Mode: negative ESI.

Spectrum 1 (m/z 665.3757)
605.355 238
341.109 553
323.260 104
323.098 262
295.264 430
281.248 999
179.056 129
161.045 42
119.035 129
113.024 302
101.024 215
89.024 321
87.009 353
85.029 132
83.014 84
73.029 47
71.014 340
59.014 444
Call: Tentative composition C32H57O14-. Confidence 0.70. CE 27.5.
Possible structures for C30H54O12 [M+CH3COO]- (probability): CCCCCCCCC=CCCCCCCCC(=O)OCC1OC(OC2(CO)OC(CO)C(O)C2O)C(O)C(O)C1O, p=0.07 | CCCCCCCCC=CCCCCCCCC(=O)OCC1OC(OC2OC(CO)C(O)C(O)C2O)C(O)C(O)C1O, p=0.05 | CCCCCCCCC=CCCCCCCCC(=O)OCC1OC(CO)(OC2OC(CO)C(O)C(O)C2O)C(O)C1O, p=0.03 | CCCCCCCCC=CCCCCCCCC(=O)OCC1(OC2OC(CO)C(O)C(O)C2O)OC(CO)C(O)C1O, p=0.03 | other, p=0.82
Annotated peaks: m/z 605.355 C30H53O12- loss of C2H4O2 | m/z 341.109 C12H21O11- | m/z 323.260 C20H35O3- | m/z 323.098 C12H19O10- | m/z 295.264 C19H35O2- | m/z 281.248 C18H33O2- | m/z 179.056 C6H11O6- | m/z 161.045 C6H9O5- | m/z 119.035 C4H7O4- | m/z 113.024 C5H5O3- | m/z 101.024 C4H5O3- | m/z 89.024 C3H5O3- | m/z 87.009 C3H3O3- | m/z 85.029 C4H5O2- | m/z 83.014 C4H3O2- | m/z 73.029 C3H5O2- | m/z 71.014 C3H3O2- | m/z 59.014 C2H3O2-

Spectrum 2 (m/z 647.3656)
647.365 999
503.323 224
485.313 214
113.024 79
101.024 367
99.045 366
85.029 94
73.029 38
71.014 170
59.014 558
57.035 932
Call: Tentative composition C32H55O13-. Confidence 0.51. CE 27.5.
Annotated peaks: m/z 647.365 C32H55O13- (precursor) | m/z 503.323 C26H47O9- loss of C6H8O4 | m/z 485.313 C26H45O8- loss of C6H10O5 | m/z 113.024 C5H5O3- | m/z 101.024 C4H5O3- | m/z 99.045 C5H7O2- | m/z 85.029 C4H5O2- | m/z 73.029 C3H5O2- | m/z 71.014 C3H3O2- | m/z 59.014 C2H3O2- | m/z 57.035 C3H5O-

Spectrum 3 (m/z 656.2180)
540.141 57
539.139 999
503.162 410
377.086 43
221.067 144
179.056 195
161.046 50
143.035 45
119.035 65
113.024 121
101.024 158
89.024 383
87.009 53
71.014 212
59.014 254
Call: Fragments with one fitting formula: 119.035 C4H7O4-, 113.024 C5H5O3-, 101.024 C4H5O3-, 89.024 C3H5O3-, 87.009 C3H3O3-, 71.014 C3H3O2-, 59.014 C2H3O2-. Often a marker: 89.024 (lactate); isomers are possible. CE 27.5.

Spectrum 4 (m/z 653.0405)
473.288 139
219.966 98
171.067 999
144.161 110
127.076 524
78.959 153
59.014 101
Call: Fragments with one fitting formula: 127.076 C7H11O2-, 59.014 C2H3O2-. CE 27.5.

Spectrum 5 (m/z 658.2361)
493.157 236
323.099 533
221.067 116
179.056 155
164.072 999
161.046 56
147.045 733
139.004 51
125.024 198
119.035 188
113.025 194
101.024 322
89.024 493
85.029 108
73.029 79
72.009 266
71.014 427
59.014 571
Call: Formula candidates: C29H40NO16-, score 0.80. If C29H40NO16-: assigned ions: 493.157 C20H29O14-, 323.099 C12H19O10-, 221.067 C8H13O7-, 179.056 C6H11O6-, 164.072 C9H10NO2-, 161.046 C6H9O5-, 147.045 C9H7O2-, 125.024 C6H5O3-, 119.035 C4H7O4-, 113.025 C5H5O3-, 101.024 C4H5O3-, 89.024 C3H5O3-, 85.029 C4H5O2-, 73.029 C3H5O2-, 72.009 C2H2NO2-, 71.014 C3H3O2-, 59.014 C2H3O2-. CE 27.5.

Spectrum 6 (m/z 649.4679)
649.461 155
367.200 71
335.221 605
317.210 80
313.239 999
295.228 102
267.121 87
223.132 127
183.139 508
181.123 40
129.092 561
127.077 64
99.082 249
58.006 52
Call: Fragments with one fitting formula: 129.092 C7H13O2-, 99.082 C6H11O-. CE 27.5.

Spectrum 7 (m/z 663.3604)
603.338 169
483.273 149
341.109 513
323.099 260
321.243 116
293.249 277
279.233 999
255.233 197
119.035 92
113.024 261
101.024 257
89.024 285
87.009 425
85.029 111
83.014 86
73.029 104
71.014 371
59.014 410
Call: [M+CH3COO]- of C30H52O12; a weak lead is CCCCCC=CCC=CCCCCCCCC(=O)OCC1OC(OC2OC(CO)C(O)C(O)C2O)C(O)C(O)C1O or something close to it. Confidence 0.51. CE 27.5.
Possible structures for C30H52O12 [M+CH3COO]- (probability): CCCCCC=CCC=CCCCCCCCC(=O)OCC1OC(OC2(CO)OC(CO)C(O)C2O)C(O)C(O)C1O, p=0.20 | CCCCCC=CCC=CCCCCCCCC(=O)OCC1OC(OC2OC(CO)C(O)C(O)C2O)C(O)C(O)C1O, p=0.08 | CCCCCC=CCC=CCCCCCCCC(=O)OCC1OC(CO)(OC2OC(CO)C(O)C(O)C2O)C(O)C1O, p=0.05 | CCCCCC=CCC=CCCCCCCCC(=O)OCC1(OC2OC(CO)C(O)C(O)C2O)OC(CO)C(O)C1O, p=0.04 | other, p=0.63
Annotated peaks: m/z 603.338 C30H51O12- loss of C2H4O2 | m/z 483.273 C29H39O6- loss of C3H16O8 | m/z 341.109 C12H21O11- | m/z 323.099 C12H19O10- | m/z 321.243 C20H33O3- | m/z 293.249 C19H33O2- | m/z 279.233 C18H31O2- | m/z 255.233 C16H31O2- | m/z 119.035 C4H7O4- | m/z 113.024 C5H5O3- | m/z 101.024 C4H5O3- | m/z 89.024 C3H5O3- | m/z 87.009 C3H3O3- | m/z 85.029 C4H5O2- | m/z 83.014 C4H3O2- | m/z 73.029 C3H5O2- | m/z 71.014 C3H3O2- | m/z 59.014 C2H3O2-

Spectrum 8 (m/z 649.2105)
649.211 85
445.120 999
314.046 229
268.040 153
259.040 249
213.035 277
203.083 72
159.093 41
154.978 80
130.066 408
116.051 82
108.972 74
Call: Fragments with one fitting formula: 130.066 C9H8N-, 116.051 C8H6N-. CE 27.5.

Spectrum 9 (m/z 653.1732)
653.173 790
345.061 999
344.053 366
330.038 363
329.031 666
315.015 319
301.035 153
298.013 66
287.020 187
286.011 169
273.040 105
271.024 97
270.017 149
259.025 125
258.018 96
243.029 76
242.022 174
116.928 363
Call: [M-H]- of C29H34O17; a weak lead is COc1cc(-c2oc3cc(O)cc(O)c3c(=O)c2OC2OC(COC3OC(C)C(O)C(O)C3O)C(O)C(O)C2O)cc(OC)c1O or something close to it. Class: Flavonoids. Confidence 0.52. CE 27.5.
Possible structures for C29H34O17 [M-H]- (probability): COc1cc(-c2oc3cc(O)cc(O)c3c(=O)c2OC2OC(COC3OC(C)C(O)C(O)C3O)C(O)C(O)C2O)cc(OC)c1O, p=0.28 | other, p=0.72
Annotated peaks: m/z 653.173 C29H33O17- (precursor) | m/z 345.061 C17H13O8- | m/z 344.053 C17H12O8-• | m/z 330.038 C16H10O8-• | m/z 329.031 C16H9O8- | m/z 301.035 C15H9O7- | m/z 273.040 C14H9O6- | m/z 259.025 C13H7O6- | m/z 243.029 C13H7O5-

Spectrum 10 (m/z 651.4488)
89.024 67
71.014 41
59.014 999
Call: Formula candidates: C37H63O9-, score 0.64. If C37H63O9-: fragments: 89.024 C3H5O3-, 71.014 C3H3O2-, 59.014 C2H3O2-. CE 27.5.

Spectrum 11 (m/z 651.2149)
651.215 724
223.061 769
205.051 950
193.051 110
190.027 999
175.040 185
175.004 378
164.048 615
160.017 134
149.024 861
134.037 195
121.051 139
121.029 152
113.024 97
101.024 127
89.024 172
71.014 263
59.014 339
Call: Formula candidates: C27H39O18-, score 0.79. If C27H39O18-: peaks explained: 223.061 C11H11O5-, 205.051 C11H9O4-, 193.051 C10H9O4-, 175.040 C10H7O3-, 149.024 C8H5O3-, 121.051 C4H9O4-, 121.029 C7H5O2-, 113.024 C5H5O3-, 101.024 C4H5O3-, 89.024 C3H5O3-, 71.014 C3H3O2-, 59.014 C2H3O2-. CE 27.5.

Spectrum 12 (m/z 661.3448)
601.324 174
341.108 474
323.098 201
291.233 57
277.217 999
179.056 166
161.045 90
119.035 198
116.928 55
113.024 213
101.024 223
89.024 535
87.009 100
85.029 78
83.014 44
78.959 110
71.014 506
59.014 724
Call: Ion C32H53O14-, likely [M+CH3COO]- of C30H50O12; structure open. Confidence 0.89. CE 27.5.
Possible structures for C30H50O12 [M+CH3COO]- (probability): CCC=CCC=CCC=CCCCCCCCC(=O)OCC1OC(OC2(CO)OC(CO)C(O)C2O)C(O)C(O)C1O, p=0.20 | CCC=CCC=CCC=CCCCCCCCC(=O)OCC1OC(OC2OC(CO)C(O)C(O)C2O)C(O)C(O)C1O (in silico), p=0.04 | CCC=CCC=CCC=CCCCCCCCC(=O)OCC1(OC2OC(CO)C(O)C(O)C2O)OC(CO)C(O)C1O, p=0.03 | other, p=0.73
Annotated peaks: m/z 601.324 C30H49O12- loss of C2H4O2 | m/z 341.108 C12H21O11- | m/z 323.098 C12H19O10- | m/z 291.233 C19H31O2- | m/z 277.217 C18H29O2- | m/z 179.056 C6H11O6- | m/z 161.045 C6H9O5- | m/z 119.035 C4H7O4- | m/z 113.024 C5H5O3- | m/z 101.024 C4H5O3- | m/z 89.024 C3H5O3- | m/z 87.009 C3H3O3- | m/z 85.029 C4H5O2- | m/z 83.014 C4H3O2- | m/z 71.014 C3H3O2- | m/z 59.014 C2H3O2-

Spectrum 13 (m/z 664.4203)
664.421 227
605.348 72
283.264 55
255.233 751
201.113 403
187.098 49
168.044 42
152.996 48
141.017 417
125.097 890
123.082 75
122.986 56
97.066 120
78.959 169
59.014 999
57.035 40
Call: Tentatively the lipid PC 25:1;O2 (C33H64NO10P, [M-H]-). Confidence 0.52. CE 27.5.
Annotated peaks: m/z 664.421 C33H63NO10P- (precursor) | m/z 283.264 C18H35O2- | m/z 255.233 C16H31O2- | m/z 201.113 C10H17O4- | m/z 187.098 C9H15O4- | m/z 168.044 C4H11NO4P- | m/z 152.996 C3H6O5P- | m/z 125.097 C8H13O- | m/z 123.082 C8H11O- | m/z 122.986 C2H4O4P- | m/z 97.066 C6H9O- | m/z 78.959 O3P- | m/z 59.014 C2H3O2- | m/z 57.035 C3H5O-

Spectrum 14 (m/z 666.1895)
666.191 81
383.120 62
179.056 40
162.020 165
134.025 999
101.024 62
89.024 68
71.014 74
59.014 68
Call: Formula candidates: C26H36NO19-, score 0.69. If C26H36NO19-: peaks explained: 383.120 C14H23O12-, 179.056 C6H11O6-, 134.025 C7H4NO2-, 101.024 C4H5O3-, 89.024 C3H5O3-, 71.014 C3H3O2-, 59.014 C2H3O2-. CE 27.5.

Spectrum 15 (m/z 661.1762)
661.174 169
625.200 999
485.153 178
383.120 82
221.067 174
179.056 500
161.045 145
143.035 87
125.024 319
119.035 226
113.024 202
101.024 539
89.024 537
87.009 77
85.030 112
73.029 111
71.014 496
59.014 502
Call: Tentative composition C25H38ClO18-. Confidence 0.69. CE 27.5.
Annotated peaks: m/z 661.174 C25H38ClO18- (precursor) | m/z 625.200 C25H37O18- loss of HCl | m/z 383.120 C14H23O12- | m/z 221.067 C8H13O7- | m/z 179.056 C6H11O6- | m/z 161.045 C6H9O5- | m/z 143.035 C6H7O4- | m/z 125.024 C6H5O3- | m/z 119.035 C4H7O4- | m/z 113.024 C5H5O3- | m/z 101.024 C4H5O3- | m/z 89.024 C3H5O3- | m/z 87.009 C3H3O3- | m/z 85.030 C4H5O2- | m/z 73.029 C3H5O2- | m/z 71.014 C3H3O2- | m/z 59.014 C2H3O2-

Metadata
Source given for the study: Triticum aestivum
MS platform: Q Exactive
Dataset: Reference metabolome of Triticum aestivum, several tissues, redundant spectra removed
